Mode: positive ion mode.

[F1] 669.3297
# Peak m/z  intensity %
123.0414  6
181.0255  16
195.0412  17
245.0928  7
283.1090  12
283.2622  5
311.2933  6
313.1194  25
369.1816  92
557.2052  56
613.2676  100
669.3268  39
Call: Best ion formula, uncertain: C34H55O9P2+. This spectrum alone may not be enough to confirm it. Confidence 0.60. It comes off at 544 s.
Chance of each structure for C34H54O9P2 [M+H]+: 10% COP(=O)(OCC1(CO)COP(=O)(Oc2ccc(C(C)(C)C)cc2C(C)(C)C)OC1)Oc1ccc(C(C)(C)C)cc1C(C)(C)C (in silico); 90% something else
Peaks: 669.3268 C34H55O9P2+ precursor; 613.2676 C30H47O9P2+ (C4H8 lost); 557.2052 C26H39O9P2+ (C8H16 lost); 369.1816 C19H30O5P+; 313.1194 C15H22O5P+; 311.2933 C20H39O2+; 283.2622 C18H35O2+; 283.1090 C14H20O4P+; 245.0928 C11H18O4P+; 195.0412 C6H12O5P+; 181.0255 C5H10O5P+

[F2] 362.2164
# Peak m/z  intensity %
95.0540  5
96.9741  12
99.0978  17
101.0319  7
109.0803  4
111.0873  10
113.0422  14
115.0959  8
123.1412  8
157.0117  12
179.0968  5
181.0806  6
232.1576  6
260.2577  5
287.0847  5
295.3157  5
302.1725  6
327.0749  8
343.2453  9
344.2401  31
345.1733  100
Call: The ion is C17H32NO7+. A better scan would help confirm this. It comes off at 544 s.

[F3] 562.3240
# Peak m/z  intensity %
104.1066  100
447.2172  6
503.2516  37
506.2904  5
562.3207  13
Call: Tentatively the lipid LPC 18:0 (C26H54NO7P, [M+K]+). Confidence 0.69. It comes off at 554 s.
Peaks: 562.3207 C26H54KNO7P+ precursor; 503.2516 C23H45KO7P+ (C3H9N lost); 104.1066 C5H14NO+

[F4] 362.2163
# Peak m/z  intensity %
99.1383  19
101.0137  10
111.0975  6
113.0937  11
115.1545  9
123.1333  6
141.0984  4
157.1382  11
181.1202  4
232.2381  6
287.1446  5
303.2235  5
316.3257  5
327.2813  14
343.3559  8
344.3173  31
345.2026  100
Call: The ion is C17H32NO7+. A better scan would help confirm this. It comes off at 562 s.

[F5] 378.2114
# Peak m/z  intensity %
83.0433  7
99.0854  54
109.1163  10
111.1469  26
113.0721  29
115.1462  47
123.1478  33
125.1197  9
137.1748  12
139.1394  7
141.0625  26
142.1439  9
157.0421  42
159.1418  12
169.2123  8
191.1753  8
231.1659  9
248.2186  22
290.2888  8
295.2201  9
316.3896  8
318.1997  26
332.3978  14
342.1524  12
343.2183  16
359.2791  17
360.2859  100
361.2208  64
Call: Best ion formula, uncertain: C17H32NO8+. A better scan would help confirm this. It comes off at 529 s.

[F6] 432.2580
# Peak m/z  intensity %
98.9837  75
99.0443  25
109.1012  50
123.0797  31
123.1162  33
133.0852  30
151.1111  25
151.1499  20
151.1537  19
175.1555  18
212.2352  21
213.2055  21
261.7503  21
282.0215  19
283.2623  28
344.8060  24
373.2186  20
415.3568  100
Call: By mass alone: 151.1111 C10H15O+, 123.1162 C9H15+, 109.1012 C8H13+, 99.0443 C5H7O2+. No formula scored well. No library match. It comes off at 565 s.

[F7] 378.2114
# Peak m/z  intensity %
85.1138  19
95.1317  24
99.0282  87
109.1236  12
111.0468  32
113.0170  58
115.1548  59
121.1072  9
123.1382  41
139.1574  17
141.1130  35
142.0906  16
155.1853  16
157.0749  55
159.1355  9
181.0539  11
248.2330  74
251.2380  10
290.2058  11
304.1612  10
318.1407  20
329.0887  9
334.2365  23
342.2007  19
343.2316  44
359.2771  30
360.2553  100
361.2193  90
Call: By mass alone: 141.1130 C6H13N4+. No formula scored well. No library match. It comes off at 543 s.

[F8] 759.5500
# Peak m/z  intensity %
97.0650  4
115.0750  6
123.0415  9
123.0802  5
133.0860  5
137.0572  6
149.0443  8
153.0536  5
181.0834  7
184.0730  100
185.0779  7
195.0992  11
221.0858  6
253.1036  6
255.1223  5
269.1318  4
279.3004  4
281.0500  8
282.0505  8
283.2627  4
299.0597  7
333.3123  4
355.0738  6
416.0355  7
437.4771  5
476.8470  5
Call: By mass alone: 149.0443 C5H9O5+, 123.0802 C8H11O+, 115.0750 C6H11O2+. No formula scored well. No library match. It comes off at 567 s.

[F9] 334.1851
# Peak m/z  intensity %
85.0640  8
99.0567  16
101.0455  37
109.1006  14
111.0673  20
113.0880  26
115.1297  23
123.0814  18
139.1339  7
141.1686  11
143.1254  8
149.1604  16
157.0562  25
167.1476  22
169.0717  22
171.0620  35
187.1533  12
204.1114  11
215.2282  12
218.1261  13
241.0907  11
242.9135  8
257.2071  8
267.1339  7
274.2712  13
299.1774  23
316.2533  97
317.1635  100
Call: By mass alone: 169.0717 C6H9N4O2+, 109.1006 C8H13+. No formula scored well. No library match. It comes off at 530 s.

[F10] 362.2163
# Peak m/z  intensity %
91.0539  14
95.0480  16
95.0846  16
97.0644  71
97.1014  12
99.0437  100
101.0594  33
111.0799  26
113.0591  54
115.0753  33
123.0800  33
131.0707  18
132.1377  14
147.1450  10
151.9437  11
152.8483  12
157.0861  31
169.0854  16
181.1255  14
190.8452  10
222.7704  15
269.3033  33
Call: C17H32NO7+; most likely C17H28O7 as [M+NH4]+. No structure assigned. Confidence 0.77. It comes off at 561 s.
Peaks: 169.0854 C9H13O3+ (C8H19NO4 lost); 157.0861 C8H13O3+; 131.0707 C6H11O3+; 123.0800 C8H11O+; 115.0753 C6H11O2+; 113.0591 C6H9O2+; 111.0799 C7H11O+; 101.0594 C5H9O2+; 99.0437 C5H7O2+; 97.1014 C7H13+; 97.0644 C6H9O+; 95.0846 C7H11+; 95.0480 C6H7O+; 91.0539 C7H7+

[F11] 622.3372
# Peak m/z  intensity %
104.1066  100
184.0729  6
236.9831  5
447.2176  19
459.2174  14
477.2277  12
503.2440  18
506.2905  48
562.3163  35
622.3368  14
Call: Precursor loses C2H4O2 to 562.3163. By mass alone: 104.1066 C5H14NO+. Commonly read as 104.1066 (choline), though other structures fit. No formula scored well. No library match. It comes off at 555 s.

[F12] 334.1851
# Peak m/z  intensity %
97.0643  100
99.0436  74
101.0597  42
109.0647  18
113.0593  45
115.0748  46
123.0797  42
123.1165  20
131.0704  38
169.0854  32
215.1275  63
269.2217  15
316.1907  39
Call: Best ion formula, uncertain: C15H28NO7+. This spectrum alone may not be enough to confirm it. Confidence 0.80. It comes off at 530 s.
Peaks: 215.1275 C11H19O4+ (C4H9NO3 lost); 169.0854 C9H13O3+ (C6H15NO4 lost); 131.0704 C6H11O3+; 123.1165 C9H15+; 123.0797 C8H11O+; 115.0748 C6H11O2+; 113.0593 C6H9O2+; 109.0647 C7H9O+; 101.0597 C5H9O2+; 99.0436 C5H7O2+; 97.0643 C6H9O+

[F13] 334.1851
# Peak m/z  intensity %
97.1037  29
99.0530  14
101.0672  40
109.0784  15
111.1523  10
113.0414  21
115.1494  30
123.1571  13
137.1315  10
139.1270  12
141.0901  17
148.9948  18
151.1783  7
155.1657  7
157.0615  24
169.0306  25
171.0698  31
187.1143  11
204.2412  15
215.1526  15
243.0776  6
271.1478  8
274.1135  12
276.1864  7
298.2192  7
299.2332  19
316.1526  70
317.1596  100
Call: Best ion formula, uncertain: C15H28NO7+. A better scan would help confirm this. It comes off at 575 s.

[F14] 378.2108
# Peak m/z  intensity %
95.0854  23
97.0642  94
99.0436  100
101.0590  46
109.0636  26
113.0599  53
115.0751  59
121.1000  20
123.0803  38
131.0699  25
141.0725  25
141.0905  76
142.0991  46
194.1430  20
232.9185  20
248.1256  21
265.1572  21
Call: Best ion formula, uncertain: C17H32NO8+. This spectrum alone may not be enough to confirm it. Confidence 0.61. It comes off at 552 s.
Peaks: 141.0905 C8H13O2+; 131.0699 C6H11O3+; 123.0803 C8H11O+; 121.1000 C9H13+; 115.0751 C6H11O2+; 113.0599 C6H9O2+; 109.0636 C7H9O+; 101.0590 C5H9O2+; 99.0436 C5H7O2+; 97.0642 C6H9O+; 95.0854 C7H11+

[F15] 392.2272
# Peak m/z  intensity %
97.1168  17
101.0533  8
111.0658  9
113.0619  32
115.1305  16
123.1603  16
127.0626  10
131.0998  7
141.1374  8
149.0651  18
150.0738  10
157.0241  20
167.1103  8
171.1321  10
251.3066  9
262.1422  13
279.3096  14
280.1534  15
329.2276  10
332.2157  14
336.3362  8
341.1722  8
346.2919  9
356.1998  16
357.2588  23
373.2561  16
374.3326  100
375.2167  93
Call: Best ion formula, uncertain: C18H34NO8+. A better scan would help confirm this. It comes off at 526 s.

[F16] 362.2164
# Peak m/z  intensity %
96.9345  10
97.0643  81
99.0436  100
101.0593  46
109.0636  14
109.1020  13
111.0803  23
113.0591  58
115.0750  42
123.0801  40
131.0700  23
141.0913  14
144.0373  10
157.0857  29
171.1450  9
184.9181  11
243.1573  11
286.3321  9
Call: C17H32NO7+; most likely C17H28O7 as [M+NH4]+. No structure assigned. Confidence 0.79. It comes off at 544 s.
Peaks: 157.0857 C8H13O3+; 141.0913 C8H13O2+; 131.0700 C6H11O3+; 123.0801 C8H11O+; 115.0750 C6H11O2+; 113.0591 C6H9O2+; 111.0803 C7H11O+; 109.0636 C7H9O+; 101.0593 C5H9O2+; 99.0436 C5H7O2+; 97.0643 C6H9O+

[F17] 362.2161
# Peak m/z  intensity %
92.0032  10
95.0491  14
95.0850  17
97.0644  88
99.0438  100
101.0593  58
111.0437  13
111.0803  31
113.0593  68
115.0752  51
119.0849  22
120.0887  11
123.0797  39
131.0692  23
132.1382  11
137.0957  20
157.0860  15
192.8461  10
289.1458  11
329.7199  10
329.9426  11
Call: C17H32NO7+; most likely C17H28O7 as [M+NH4]+. No structure assigned. Confidence 0.78. It comes off at 529 s.
Peaks: 157.0860 C8H13O3+; 137.0957 C9H13O+; 131.0692 C6H11O3+; 123.0797 C8H11O+; 119.0849 C9H11+; 115.0752 C6H11O2+; 113.0593 C6H9O2+; 111.0803 C7H11O+; 111.0437 C6H7O2+; 101.0593 C5H9O2+; 99.0438 C5H7O2+; 97.0644 C6H9O+; 95.0850 C7H11+; 95.0491 C6H7O+

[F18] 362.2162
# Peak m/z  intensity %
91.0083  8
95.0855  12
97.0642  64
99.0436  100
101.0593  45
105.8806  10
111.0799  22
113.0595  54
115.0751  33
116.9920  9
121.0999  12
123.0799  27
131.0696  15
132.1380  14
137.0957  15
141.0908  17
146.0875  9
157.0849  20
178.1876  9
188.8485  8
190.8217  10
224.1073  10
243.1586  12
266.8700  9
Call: C17H32NO7+; most likely C17H28O7 as [M+NH4]+. No structure assigned. Confidence 0.79. It comes off at 575 s.
Peaks: 243.1586 C13H23O4+ (C4H9NO3 lost); 157.0849 C8H13O3+; 141.0908 C8H13O2+; 137.0957 C9H13O+; 131.0696 C6H11O3+; 123.0799 C8H11O+; 121.0999 C9H13+; 115.0751 C6H11O2+; 113.0595 C6H9O2+; 111.0799 C7H11O+; 101.0593 C5H9O2+; 99.0436 C5H7O2+; 97.0642 C6H9O+; 95.0855 C7H11+

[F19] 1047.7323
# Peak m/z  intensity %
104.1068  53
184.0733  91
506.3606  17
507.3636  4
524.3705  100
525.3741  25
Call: The ion is C52H109N2O14P2+. Class: Glycerophospholipids. Confidence 0.99. It comes off at 549 s.
Peaks: 184.0733 C5H15NO4P+; 104.1068 C5H14NO+

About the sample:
Sample origin: Homo sapiens
Mass spectrometer: LTQ Velos ETD
Method: LC-MS/MS lipidomics positive mode
Clinical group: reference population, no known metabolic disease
Material: blood plasma
Project: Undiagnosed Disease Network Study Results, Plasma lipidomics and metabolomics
